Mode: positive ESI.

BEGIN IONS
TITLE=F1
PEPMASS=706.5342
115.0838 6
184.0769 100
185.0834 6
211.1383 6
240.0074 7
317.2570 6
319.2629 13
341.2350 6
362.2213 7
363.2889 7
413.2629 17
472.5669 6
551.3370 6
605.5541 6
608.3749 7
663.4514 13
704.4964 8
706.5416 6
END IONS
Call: Best ion formula, uncertain: C38H77NO8P+. Eluted at 595 s.

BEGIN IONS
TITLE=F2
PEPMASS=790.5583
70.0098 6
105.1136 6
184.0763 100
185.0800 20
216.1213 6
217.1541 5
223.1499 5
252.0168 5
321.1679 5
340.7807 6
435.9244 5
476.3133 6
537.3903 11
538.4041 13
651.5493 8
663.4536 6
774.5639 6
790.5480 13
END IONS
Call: Best ion formula, uncertain: C42H81NO10P+. Likely class: Glycerophospholipids. Eluted at 548 s.
Peak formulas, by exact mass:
184.0763 = C12H10NO+
321.1679 = C18H25O5+
476.3133 = C24H47NO6P+
537.3903 = C28H58O7P+
538.4041 = C31H57NO4P+
651.5493 = C40H76O4P+

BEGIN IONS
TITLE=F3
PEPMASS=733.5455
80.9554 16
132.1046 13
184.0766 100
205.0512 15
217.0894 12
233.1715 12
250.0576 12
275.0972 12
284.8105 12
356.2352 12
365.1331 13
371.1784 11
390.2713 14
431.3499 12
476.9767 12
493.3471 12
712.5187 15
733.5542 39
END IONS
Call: The ion is C39H78N2O8P+. This scan alone may not settle the call. Eluted at 604 s.

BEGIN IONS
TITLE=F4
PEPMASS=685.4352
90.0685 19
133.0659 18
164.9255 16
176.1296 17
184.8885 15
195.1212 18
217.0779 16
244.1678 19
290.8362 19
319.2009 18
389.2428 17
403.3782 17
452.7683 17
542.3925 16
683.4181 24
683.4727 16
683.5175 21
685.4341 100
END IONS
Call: Best ion formula, uncertain: C42H63NaO4P+. This ion alone may not settle the call. Eluted at 641 s.

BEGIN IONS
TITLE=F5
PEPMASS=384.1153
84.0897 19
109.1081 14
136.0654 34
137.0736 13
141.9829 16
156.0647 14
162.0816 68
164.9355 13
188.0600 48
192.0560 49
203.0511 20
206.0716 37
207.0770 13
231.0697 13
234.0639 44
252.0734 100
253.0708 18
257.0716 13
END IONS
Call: Tentatively S-N6-succinyladenosine, O=C(O)CC(Nc1ncnc2c1ncn2C1OC(CO)C(O)C1O)C(=O)O (C14H17N5O8, [M+H]+). Likely class: Purine nucleosides. Eluted at 158 s.
Peak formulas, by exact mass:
156.0647 = C7H10NO3+
203.0511 = C3H11N2O8+
206.0716 = C13H8N3+
234.0639 = C11H10N2O4+•
252.0734 = C9H10N5O4+
257.0716 = C5H13N4O8+
Chance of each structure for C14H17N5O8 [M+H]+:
S-N6-succinyladenosine, O=C(O)CC(Nc1ncnc2c1ncn2C1OC(CO)C(O)C1O)C(=O)O 54%
O=C(O)CN(CC(=O)O)c1ncnc2c1ncn2C1OC(CO)C(O)C1O 3%
none of these 43%

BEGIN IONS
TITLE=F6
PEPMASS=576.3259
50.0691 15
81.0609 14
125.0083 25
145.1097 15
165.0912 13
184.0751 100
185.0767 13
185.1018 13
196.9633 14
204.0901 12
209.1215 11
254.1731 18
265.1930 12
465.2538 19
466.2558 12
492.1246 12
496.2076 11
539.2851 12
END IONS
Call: Best ion formula, uncertain: C28H51NO9P+. This scan alone may not settle the call. Eluted at 315 s.
Peak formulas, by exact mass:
125.0083 = C2H5O6+
165.0912 = C10H13O2+
184.0751 = C12H10NO+
265.1930 = C13H30O3P+
466.2558 = C21H41NO8P+

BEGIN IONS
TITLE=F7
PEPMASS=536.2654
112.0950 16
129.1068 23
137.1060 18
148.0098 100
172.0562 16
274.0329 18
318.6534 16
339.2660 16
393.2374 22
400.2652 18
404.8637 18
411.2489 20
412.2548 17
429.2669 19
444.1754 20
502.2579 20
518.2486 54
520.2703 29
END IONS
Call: Best ion formula, uncertain: C26H43NNaO7S+. This scan alone may not settle the call. Eluted at 274 s.

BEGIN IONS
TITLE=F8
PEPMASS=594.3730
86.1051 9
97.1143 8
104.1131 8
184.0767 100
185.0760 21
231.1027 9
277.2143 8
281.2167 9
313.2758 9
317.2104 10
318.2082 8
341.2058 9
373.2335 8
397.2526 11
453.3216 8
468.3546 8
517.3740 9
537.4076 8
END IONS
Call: Best ion formula, uncertain: C29H57NO9P+. This scan alone may not settle the call. Eluted at 434 s.
Peak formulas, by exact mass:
184.0767 = C12H10NO+
231.1027 = C14H15O3+
317.2104 = C20H29O3+
318.2082 = C19H28NO3+
373.2335 = C16H38O7P+
453.3216 = C26H45O6+

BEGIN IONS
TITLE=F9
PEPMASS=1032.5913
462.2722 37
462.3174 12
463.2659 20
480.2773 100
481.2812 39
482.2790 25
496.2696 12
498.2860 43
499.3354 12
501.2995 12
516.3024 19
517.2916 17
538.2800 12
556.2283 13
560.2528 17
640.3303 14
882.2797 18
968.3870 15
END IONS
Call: The ion is C52H91N2O14S2+. The selected precursor is its M+1 isotope peak. Eluted at 259 s.

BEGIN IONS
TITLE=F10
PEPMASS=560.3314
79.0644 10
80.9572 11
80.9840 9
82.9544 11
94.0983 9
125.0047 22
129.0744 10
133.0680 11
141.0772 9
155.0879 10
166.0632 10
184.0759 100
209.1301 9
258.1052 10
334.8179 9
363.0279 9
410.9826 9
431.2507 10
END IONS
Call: Best ion formula, uncertain: C28H51NO8P+. This scan alone may not settle the call. Eluted at 327 s.
Peak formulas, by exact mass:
166.0632 = C5H13NO3P+
184.0759 = C12H10NO+
209.1301 = C9H22O3P+

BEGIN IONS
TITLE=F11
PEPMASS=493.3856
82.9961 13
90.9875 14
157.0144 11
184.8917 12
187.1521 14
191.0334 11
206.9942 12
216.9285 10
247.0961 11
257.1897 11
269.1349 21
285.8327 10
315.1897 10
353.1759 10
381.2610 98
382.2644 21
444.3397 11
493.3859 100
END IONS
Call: Best ion formula, uncertain: C28H54NaO5+. Eluted at 695 s.

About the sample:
Sample origin: Mus musculus
Acquired on: maXis
Method: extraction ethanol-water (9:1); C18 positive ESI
Health: healthy
Genotype: germ free
Sex: female
Extract: ethanol-water (9:1)
Title: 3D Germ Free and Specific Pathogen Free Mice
Tags: mouse
